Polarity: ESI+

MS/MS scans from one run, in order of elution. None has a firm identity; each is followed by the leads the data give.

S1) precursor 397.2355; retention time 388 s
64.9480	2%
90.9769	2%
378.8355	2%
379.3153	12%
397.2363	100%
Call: The ion is C23H34NaO4+. Another ion of the same compound would help confirm this.

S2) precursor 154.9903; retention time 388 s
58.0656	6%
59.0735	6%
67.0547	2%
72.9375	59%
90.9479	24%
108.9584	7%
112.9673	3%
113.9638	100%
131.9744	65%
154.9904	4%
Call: Reads as inorganic or metal-containing ion.

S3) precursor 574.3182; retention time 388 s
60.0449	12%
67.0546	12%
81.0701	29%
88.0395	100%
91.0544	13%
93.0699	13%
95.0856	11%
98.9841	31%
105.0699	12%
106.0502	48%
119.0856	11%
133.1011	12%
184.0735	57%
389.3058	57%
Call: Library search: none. Formula: undetermined. Low-mass fragments fit 133.1011 C10H13+, 119.0856 C9H11+, 106.0502 C3H8NO3+, 105.0699 C8H9+, 95.0856 C7H11+, 93.0699 C7H9+, 91.0544 C7H7+, 88.0395 C3H6NO2+, 81.0701 C6H9+, 67.0546 C5H7+, 60.0449 C2H6NO+.

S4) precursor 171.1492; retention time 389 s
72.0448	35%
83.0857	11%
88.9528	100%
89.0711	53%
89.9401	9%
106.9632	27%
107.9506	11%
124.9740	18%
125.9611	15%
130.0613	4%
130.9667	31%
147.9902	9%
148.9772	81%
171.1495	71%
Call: C9H19N2O+; most likely C9H18N2O as [M+H]+. No structure assigned. Much of the strong signal is not assigned to this ion.

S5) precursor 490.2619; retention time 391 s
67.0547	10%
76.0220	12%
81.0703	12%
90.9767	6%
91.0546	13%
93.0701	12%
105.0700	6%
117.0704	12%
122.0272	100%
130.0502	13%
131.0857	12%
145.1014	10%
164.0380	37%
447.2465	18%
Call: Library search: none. Formula candidates: C27H40NO5S+ 0.83. If C27H40NO5S+: fragment formulas: 164.0380 C5H10NO3S+, 145.1014 C11H13+, 131.0857 C10H11+, 130.0502 C5H8NO3+, 122.0272 C3H8NO2S+, 117.0704 C9H9+, 105.0700 C8H9+, 93.0701 C7H9+, 91.0546 C7H7+, 81.0703 C6H9+, 76.0220 C2H6NS+, 67.0547 C5H7+.

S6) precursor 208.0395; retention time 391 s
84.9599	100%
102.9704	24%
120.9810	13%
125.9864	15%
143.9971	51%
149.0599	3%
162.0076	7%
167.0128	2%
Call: Likely calcium adduct ion: CaC7H10N3O2+.

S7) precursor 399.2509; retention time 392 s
55.0549	13% C4H7+
57.0704	38% C4H9+
83.0858	17% C6H11+
98.9842	8% H4O4P+
101.0963	27% C6H13O+
124.9998	3% C2H6O4P+
143.0109	9% C2H8O5P+
199.0734	56% C6H16O5P+
299.1616	13% C12H28O6P+
341.1796	46%
359.1900	42%
377.1988	6%
381.1515	4%
399.2513	100% C18H40O7P+ (precursor)
Call: Tentatively Tri(butoxyethyl)phosphate, CCCCOCCOP(=O)(OCCOCCCC)OCCOCCCC (C18H39O7P, [M+H]+). Class: Organic phosphoric acids and derivatives.
Chance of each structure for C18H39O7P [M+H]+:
Tri(butoxyethyl)phosphate, CCCCOCCOP(=O)(OCCOCCCC)OCCOCCCC: 63%
tris(2-butan-2-yloxyethyl) phosphate, CCC(C)OCCOP(=O)(OCCOC(C)CC)OCCOC(C)CC: 5%
tris[2-(2-methylpropoxy)ethyl] phosphate, CC(C)COCCOP(=O)(OCCOCC(C)C)OCCOCC(C)C: 5%
other: 27%

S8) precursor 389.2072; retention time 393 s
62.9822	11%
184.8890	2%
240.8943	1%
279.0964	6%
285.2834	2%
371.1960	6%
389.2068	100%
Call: Tentative composition C21H29N2O5+. Another ion of the same compound would help confirm this.

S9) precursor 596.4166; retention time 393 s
81.0703	8% C6H9+
95.0857	12% C7H11+
104.1072	11%
109.1015	11% C8H13+
123.1167	10% C9H15+
141.0180	48% C6H5O4+
161.1336	10% C12H17+
203.1788	9% C15H23+
241.1964	25% C18H25+
255.2116	13% C19H27+
367.3366	100% C27H43+
368.3413	15%
385.3456	79% C27H45O+
386.3485	9%
Call: Tentative composition C33H58NO8+.

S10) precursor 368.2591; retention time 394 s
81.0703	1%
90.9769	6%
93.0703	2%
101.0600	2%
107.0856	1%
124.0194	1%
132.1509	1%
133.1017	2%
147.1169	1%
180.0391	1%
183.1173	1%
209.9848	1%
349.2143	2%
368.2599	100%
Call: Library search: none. Formula: undetermined. Low-mass fragments fit 147.1169 C11H15+, 133.1017 C10H13+, 107.0856 C8H11+, 101.0600 C5H9O2+, 93.0703 C7H9+, 81.0703 C6H9+.

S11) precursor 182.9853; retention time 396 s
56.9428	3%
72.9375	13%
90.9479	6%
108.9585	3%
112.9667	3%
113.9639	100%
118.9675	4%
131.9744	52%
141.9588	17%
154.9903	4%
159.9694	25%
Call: Reads as inorganic or metal-containing ion.

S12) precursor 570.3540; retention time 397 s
86.0966	8% C5H12N+
90.9769	6%
103.9439	4%
104.1071	100% C5H14NO+
146.9821	17% C2H5NaO4P+
258.9614	3%
288.9230	5%
388.9238	4%
511.2801	25% C25H45NaO7P+ loss of C3H9N
570.3539	4% C28H54NNaO7P+ (precursor)
Call: A weak lead: LPC 20:2, C28H54NO7P, [M+Na]+.

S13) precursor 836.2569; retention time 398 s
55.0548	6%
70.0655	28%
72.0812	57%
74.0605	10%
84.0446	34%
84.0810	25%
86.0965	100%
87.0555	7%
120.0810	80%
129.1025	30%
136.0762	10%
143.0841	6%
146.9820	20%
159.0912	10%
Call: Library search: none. Formula: undetermined. Low-mass fragments fit 159.0912 C10H11N2+, 136.0762 C8H10NO+, 129.1025 C6H13N2O+, 120.0810 C8H10N+, 87.0555 C3H7N2O+, 86.0965 C5H12N+, 84.0810 C5H10N+, 84.0446 C4H6NO+, 74.0605 C3H8NO+, 72.0812 C4H10N+, 70.0655 C4H8N+, 55.0548 C4H7+.

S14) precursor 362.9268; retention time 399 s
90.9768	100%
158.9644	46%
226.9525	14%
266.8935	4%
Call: Likely salt cluster ion: C5H5O10Na6+.

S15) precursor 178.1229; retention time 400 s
58.0657	19% C3H8N+
73.0288	2%
88.0217	9%
91.0545	13% C7H7+ loss of C4H9NO
109.0905	1%
114.8736	1%
119.0494	51% C8H7O+ loss of C3H9N
120.0525	2%
128.9510	8%
146.9609	3%
152.0711	2%
155.9747	9%
172.9520	2%
178.1227	100% C11H16NO+ (precursor)
Call: The ion is C11H16NO+. This scan alone may not settle the call.
Chance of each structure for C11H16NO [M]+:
(2-formylphenyl)methyl-trimethylazanium, C[N+](C)(C)Cc1ccccc1C=O: 25%
trimethyl(phenacyl)azanium, C[N+](C)(C)CC(=O)c1ccccc1: 15%
(3-formylphenyl)methyl-trimethylazanium, C[N+](C)(C)Cc1cccc(C=O)c1: 9%
(4-formylphenyl)methyl-trimethylazanium, C[N+](C)(C)Cc1ccc(C=O)cc1: 6%
other: 45%
